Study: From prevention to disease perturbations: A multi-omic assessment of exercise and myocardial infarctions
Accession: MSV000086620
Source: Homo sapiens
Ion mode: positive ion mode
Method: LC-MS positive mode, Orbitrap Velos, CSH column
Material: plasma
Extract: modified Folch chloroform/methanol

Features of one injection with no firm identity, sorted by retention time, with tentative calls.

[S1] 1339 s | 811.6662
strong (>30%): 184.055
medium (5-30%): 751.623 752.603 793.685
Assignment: Tentative composition C47H92N2O6P+. This scan alone may not settle the call. Much of the strong signal is not assigned to this ion.

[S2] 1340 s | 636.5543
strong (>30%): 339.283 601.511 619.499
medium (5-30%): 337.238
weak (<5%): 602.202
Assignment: Tentative composition C39H74NO5+. This scan alone may not settle the call. Much of the strong signal is not assigned to this ion.

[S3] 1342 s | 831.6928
strong (>30%): 184.051 [C12H8O2+•]
medium (5-30%): 813.707
Assignment: Ion C47H96N2O7P+, likely [M+H]+ of C47H95N2O7P; structure open. This scan alone may not settle the call.

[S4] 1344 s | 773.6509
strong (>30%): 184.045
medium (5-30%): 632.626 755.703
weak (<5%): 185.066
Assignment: Ion formula C44H90N2O6P+; adduct and structure open. This scan alone may not settle the call.

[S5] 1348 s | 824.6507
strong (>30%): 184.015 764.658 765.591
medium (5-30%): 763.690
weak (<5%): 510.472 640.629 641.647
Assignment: Ion formula C48H91NO7P+; adduct and structure open. This scan alone may not settle the call.

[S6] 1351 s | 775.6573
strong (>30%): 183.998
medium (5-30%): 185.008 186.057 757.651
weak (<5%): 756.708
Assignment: Tentative composition C44H90N2O6P+. The selected precursor is its M+2 isotope peak.

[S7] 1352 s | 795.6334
strong (>30%): 612.569 613.573 736.562 [C41H80NNaO6P+]
medium (5-30%): 146.982 [C2H5NaO4P+] 737.565
weak (<5%): 184.074 572.577 590.588
Assignment: Ion C44H89N2NaO6P+, likely [M+Na]+ of C44H89N2O6P; structure open.

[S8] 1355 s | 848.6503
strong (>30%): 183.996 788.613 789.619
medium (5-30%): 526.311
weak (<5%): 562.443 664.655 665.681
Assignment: Tentative composition C50H91NO7P+. This scan alone may not settle the call.

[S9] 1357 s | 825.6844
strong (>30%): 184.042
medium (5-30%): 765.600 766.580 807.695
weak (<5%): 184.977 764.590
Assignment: Ion formula C48H94N2O6P+; adduct and structure open. This scan alone may not settle the call.

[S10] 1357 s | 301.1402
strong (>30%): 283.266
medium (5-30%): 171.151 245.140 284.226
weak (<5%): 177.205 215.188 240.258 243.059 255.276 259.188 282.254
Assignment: Tentative composition C16H22NaO4+. This scan alone may not settle the call.

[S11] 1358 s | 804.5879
strong (>30%): 385.254 [C28H33O+] 420.300
medium (5-30%): 184.063 786.604
weak (<5%): 322.341 420.911 760.567
Assignment: Ion formula C47H83NO7P+; adduct and structure open. This scan alone may not settle the call.

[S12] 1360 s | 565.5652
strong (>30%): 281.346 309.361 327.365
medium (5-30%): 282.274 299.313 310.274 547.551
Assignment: Ion formula C36H73N2O2+; adduct and structure open. This scan alone may not settle the call. Much of the strong signal is not assigned to this ion.

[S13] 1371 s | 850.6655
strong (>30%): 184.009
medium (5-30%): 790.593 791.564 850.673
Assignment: Tentative composition C50H93NO7P+. This scan alone may not settle the call. Much of the strong signal is not assigned to this ion.

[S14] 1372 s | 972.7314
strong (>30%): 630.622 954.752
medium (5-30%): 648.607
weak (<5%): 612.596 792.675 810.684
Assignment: Tentative composition C54H102NO13+. Much of the strong signal is not assigned to this ion.

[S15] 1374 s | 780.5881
strong (>30%): 420.300
medium (5-30%): 361.260 [C22H35NO3+•] 762.563
weak (<5%): 420.952
Assignment: Tentatively the lipid PE 40:3 (C45H84NO8P, [M+H-H2O]+).

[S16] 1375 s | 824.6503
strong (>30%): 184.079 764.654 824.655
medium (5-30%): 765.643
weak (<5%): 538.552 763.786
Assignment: Tentative composition C48H91NO7P+. This scan alone may not settle the call. Much of the strong signal is not assigned to this ion.

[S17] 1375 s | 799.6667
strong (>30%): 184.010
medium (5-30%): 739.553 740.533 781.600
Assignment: Tentative composition C46H92N2O6P+. This scan alone may not settle the call.

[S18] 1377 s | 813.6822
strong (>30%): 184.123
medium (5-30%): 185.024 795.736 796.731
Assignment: Tentative composition C47H94N2O6P+.

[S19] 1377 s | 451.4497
strong (>30%): 397.404 [C26H53O2+] 451.451 [C30H59O2+ precursor]
medium (5-30%): 95.085 [C7H11+] 97.101 [C7H13+] 109.101 [C8H13+] 111.117 [C8H15+] 123.117 [C9H15+] 135.117 [C10H15+] 137.133 [C10H17+] 139.112 [C9H15O+] 398.407
weak (<5%): 149.132 [C11H17+] 153.127 [C10H17O+] 163.148 [C12H19+]
Assignment: Tentative composition C30H59O2+. Another ion of the same compound would help confirm this.

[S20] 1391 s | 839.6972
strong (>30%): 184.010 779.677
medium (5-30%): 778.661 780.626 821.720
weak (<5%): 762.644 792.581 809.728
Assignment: Tentative composition C49H96N2O6P+. This scan alone may not settle the call.

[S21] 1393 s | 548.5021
strong (>30%): 107.049 [C7H7O+] 149.060 [C9H9O2+]
medium (5-30%): 163.112 [C11H15O+] 167.070 [C9H11O3+]
weak (<5%): 121.065 205.121 219.174 264.269 419.352 530.529
Assignment: Likely Irganox 1076, CCCCCCCCCCCCCCCCCCOC(=O)CCc1cc(C(C)(C)C)c(O)c(C(C)(C)C)c1 or a close isomer (C35H62O3, [M+NH4]+). Class: Fatty Acyls.
Possible structures for C35H62O3 [M+NH4]+ (probability): Irganox 1076, CCCCCCCCCCCCCCCCCCOC(=O)CCc1cc(C(C)(C)C)c(O)c(C(C)(C)C)c1: 81%; none of these: 19%

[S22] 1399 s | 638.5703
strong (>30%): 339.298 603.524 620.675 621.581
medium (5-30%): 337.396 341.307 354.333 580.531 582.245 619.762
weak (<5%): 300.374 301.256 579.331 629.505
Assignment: Tentative composition C39H76NO5+. Much of the strong signal is not assigned to this ion.

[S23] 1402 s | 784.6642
strong (>30%): 766.652 [C46H88NO7+]
medium (5-30%): 184.039 [C11H6NO2+] 420.336 421.323 422.351 604.569 643.697 725.615
weak (<5%): 363.280 364.380 600.890 601.636 622.612 [C40H80NO3+] 724.588
Assignment: Likely the lipid HexCer 40:1;O2 (C46H89NO8, [M+H]+).

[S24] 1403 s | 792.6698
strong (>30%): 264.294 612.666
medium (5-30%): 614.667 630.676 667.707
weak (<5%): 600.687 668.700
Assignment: Ion formula C48H90NO7+; adduct and structure open. This scan alone may not settle the call.

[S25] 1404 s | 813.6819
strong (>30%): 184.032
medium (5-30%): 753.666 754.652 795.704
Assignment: Tentative composition C47H94N2O6P+. This scan alone may not settle the call.

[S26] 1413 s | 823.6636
strong (>30%): 640.601 641.604 764.594 [C43H84NNaO6P+]
medium (5-30%): 146.982 [C2H5NaO4P+] 765.597
weak (<5%): 600.609 618.619 823.668 [C46H93N2NaO6P+ precursor]
Assignment: Ion C46H93N2NaO6P+, likely [M+Na]+ of C46H93N2O6P; structure open.

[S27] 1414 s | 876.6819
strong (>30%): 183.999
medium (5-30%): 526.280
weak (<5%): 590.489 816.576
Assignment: Tentative composition C52H95NO7P+. This scan alone may not settle the call.

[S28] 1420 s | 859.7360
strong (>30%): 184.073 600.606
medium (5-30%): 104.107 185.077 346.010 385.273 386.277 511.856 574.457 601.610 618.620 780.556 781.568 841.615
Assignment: Fragments with one fitting formula: 104.107 C5H14NO+.

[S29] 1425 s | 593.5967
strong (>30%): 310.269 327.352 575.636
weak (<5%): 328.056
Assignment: Tentative composition C38H77N2O2+. This scan alone may not settle the call. Much of the strong signal is not assigned to this ion.
